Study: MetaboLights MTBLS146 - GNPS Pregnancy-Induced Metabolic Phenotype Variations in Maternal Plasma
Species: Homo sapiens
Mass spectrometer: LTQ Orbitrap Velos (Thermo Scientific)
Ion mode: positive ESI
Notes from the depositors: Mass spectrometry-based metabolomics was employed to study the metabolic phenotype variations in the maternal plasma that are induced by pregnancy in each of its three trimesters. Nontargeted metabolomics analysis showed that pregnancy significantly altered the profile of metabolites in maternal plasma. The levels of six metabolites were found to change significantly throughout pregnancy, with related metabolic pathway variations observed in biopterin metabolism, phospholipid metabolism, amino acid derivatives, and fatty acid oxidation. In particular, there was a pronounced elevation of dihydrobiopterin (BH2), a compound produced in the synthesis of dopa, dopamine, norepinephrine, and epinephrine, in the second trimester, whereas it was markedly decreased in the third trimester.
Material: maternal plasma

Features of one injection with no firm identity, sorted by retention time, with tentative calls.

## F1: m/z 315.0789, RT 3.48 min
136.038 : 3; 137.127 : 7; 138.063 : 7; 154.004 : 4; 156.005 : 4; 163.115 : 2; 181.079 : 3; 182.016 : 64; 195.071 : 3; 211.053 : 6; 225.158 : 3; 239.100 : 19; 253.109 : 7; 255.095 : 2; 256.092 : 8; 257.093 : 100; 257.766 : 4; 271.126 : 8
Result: Best ion formula, uncertain: C10H16N2NaO8+. This scan alone may not settle the call. Much of the strong signal is not assigned to this ion.

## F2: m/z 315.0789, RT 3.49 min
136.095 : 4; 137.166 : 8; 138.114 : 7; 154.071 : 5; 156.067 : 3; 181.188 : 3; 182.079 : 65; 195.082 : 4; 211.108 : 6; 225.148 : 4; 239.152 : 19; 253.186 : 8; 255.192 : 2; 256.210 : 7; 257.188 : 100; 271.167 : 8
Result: Composition C10H16N2NaO8+; not identified further. This scan alone may not settle the call. Much of the strong signal is not assigned to this ion.

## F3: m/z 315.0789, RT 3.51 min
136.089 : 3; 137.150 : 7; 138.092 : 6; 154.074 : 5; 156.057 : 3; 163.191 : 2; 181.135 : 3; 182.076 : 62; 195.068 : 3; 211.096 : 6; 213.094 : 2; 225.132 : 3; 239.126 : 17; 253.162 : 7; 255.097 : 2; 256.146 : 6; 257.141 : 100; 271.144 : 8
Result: Composition C10H16N2NaO8+; not identified further. This scan alone may not settle the call. Much of the strong signal is not assigned to this ion.

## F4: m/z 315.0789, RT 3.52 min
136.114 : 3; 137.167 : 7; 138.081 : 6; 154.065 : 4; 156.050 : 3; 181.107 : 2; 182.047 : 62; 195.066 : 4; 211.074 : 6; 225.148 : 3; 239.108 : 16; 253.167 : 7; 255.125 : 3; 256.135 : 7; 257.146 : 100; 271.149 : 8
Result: Best ion formula, uncertain: C10H16N2NaO8+. This scan alone may not settle the call. Much of the strong signal is not assigned to this ion.

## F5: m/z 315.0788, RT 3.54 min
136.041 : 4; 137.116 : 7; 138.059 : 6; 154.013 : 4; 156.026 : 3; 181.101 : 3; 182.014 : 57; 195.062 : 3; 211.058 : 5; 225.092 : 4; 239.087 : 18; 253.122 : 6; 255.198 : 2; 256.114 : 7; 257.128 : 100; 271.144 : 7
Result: Best ion formula, uncertain: C10H16N2NaO8+. This scan alone may not settle the call. Much of the strong signal is not assigned to this ion.

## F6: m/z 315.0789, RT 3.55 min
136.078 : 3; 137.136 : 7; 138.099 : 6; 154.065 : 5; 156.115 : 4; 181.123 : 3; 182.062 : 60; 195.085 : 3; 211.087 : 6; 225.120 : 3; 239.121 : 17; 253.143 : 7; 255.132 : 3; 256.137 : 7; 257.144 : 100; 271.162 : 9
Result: Best ion formula, uncertain: C10H16N2NaO8+. This scan alone may not settle the call. Much of the strong signal is not assigned to this ion.

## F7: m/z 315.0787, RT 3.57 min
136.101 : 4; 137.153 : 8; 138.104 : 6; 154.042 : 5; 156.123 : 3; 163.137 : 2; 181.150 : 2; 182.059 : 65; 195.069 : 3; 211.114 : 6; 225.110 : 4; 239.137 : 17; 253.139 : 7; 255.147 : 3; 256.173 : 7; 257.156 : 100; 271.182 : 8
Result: Composition C10H16N2NaO8+; not identified further. This scan alone may not settle the call. Much of the strong signal is not assigned to this ion.

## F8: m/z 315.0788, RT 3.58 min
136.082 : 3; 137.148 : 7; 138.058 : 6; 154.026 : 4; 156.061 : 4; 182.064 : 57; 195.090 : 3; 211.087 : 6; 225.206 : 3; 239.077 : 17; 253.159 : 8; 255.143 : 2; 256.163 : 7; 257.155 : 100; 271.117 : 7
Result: Composition C10H16N2NaO8+; not identified further. This scan alone may not settle the call. Much of the strong signal is not assigned to this ion.
